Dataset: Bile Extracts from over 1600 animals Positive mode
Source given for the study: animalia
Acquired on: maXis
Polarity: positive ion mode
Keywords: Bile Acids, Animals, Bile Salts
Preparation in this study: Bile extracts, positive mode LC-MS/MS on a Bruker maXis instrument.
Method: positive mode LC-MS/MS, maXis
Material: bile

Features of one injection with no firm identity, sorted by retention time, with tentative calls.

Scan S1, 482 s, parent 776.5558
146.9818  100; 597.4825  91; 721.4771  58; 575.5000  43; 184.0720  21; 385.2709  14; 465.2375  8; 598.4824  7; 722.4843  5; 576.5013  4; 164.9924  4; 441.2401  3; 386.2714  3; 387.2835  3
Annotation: Best ion formula, uncertain: C45H79NO7P+. Estimated probability 0.53.
Peak assignments: 465.2375 = C25H38O6P+

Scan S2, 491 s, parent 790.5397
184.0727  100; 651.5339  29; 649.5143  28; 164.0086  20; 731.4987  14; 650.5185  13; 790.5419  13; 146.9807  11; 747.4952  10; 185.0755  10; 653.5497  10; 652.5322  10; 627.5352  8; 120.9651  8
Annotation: Best ion formula, uncertain: C45H77NO8P+. Estimated probability 0.71.
Peak assignments: 164.0086 = C4H7NO4P+; 627.5352 = C41H71O4+; 651.5339 = C43H71O4+; 653.5497 = C43H73O4+; 731.4987 = C43H72O7P+; 747.4952 = C43H72O8P+; 790.5419 = C45H77NO8P+ precursor

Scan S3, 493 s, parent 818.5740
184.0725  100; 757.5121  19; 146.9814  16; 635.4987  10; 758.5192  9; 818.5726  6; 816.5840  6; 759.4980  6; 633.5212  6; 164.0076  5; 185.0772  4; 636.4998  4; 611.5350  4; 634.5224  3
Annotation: Best ion formula, uncertain: C45H82NNaO8P+. This scan alone may not settle the call. Estimated probability 0.78.
Peak assignments: 146.9814 = C2H5NaO4P+; 164.0076 = C2H8NNaO4P+; 757.5121 = C43H75NaO7P+; 759.4980 = C42H73NaO8P+; 818.5726 = C45H82NNaO8P+ precursor

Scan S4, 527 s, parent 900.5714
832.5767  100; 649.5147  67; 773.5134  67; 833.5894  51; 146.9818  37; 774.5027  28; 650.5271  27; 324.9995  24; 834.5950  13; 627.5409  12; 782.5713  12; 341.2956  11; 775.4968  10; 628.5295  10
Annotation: Best ion formula, uncertain: C49H84NNaO10P+. Another ion of the same compound would help confirm this. Estimated probability 0.67.
Peak assignments: 146.9818 = C2H5NaO4P+

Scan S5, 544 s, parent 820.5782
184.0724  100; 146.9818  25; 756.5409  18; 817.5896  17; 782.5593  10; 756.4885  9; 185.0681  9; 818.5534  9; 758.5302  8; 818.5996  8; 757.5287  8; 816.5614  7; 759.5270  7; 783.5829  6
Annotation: Best ion formula, uncertain: C47H83NO8P+. Estimated probability 0.61.
Peak assignments: 759.5270 = C45H76O7P+; 782.5593 = C44H81NO8P+

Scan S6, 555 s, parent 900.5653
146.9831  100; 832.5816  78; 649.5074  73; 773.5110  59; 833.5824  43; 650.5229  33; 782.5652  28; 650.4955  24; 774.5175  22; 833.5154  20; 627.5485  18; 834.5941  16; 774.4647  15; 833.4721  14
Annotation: Best ion formula, uncertain: C49H84NNaO10P+. Another ion of the same compound would help confirm this. Estimated probability 0.68.

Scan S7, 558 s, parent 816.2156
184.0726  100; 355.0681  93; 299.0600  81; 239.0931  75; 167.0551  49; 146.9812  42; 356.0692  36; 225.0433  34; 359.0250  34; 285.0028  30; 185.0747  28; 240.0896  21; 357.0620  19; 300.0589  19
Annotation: Likely siloxane background ion. Estimated probability 0.95.

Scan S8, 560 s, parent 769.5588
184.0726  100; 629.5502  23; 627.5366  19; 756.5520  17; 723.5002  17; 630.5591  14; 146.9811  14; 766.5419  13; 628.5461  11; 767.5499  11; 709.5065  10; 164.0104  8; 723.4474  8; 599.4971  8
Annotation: Best ion formula, uncertain: C43H79NO8P+. The selected precursor is its M+1 isotope peak. Estimated probability 0.56.

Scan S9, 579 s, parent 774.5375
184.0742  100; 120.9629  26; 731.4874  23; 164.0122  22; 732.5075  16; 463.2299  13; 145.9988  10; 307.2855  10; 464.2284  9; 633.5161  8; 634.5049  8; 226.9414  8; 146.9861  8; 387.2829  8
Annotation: Best ion formula, uncertain: C45H77NO7P+. This scan alone may not settle the call. Estimated probability 0.59.
Peak assignments: 145.9988 = C4H5NO3P+

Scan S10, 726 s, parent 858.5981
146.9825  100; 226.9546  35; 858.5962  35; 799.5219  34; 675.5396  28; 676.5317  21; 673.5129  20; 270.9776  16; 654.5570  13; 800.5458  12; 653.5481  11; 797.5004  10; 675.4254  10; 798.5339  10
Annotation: Best ion formula, uncertain: C48H86NNaO8P+. Class: Glycerophospholipids. Estimated probability 0.61.
Peak assignments: 798.5339 = C45H78NNaO7P+; 799.5219 = C45H77NaO8P+; 800.5458 = C45H80NNaO7P+
